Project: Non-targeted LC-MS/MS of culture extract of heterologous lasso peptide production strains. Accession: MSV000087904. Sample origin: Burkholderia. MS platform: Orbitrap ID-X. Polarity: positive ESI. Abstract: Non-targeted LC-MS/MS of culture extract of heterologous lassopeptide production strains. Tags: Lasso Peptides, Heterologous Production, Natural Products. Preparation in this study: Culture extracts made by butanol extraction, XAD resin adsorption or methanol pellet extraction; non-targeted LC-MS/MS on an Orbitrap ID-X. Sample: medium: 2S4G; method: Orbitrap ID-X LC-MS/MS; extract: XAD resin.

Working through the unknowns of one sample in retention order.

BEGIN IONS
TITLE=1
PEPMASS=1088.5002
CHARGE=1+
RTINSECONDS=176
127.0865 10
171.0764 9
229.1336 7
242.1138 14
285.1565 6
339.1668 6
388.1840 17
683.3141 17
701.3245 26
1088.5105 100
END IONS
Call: Low-mass fragments fit 171.0764 C7H11N2O3+.

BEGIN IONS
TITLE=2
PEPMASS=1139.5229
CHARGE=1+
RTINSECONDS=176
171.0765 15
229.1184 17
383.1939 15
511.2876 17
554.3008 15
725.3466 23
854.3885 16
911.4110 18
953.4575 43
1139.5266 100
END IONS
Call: Low-mass fragments fit 171.0765 C7H11N2O3+.

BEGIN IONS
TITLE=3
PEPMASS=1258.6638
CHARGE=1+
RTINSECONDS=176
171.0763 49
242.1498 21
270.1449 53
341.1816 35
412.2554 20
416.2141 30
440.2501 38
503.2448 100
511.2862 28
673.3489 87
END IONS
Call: Low-mass fragments fit 171.0763 C7H11N2O3+.
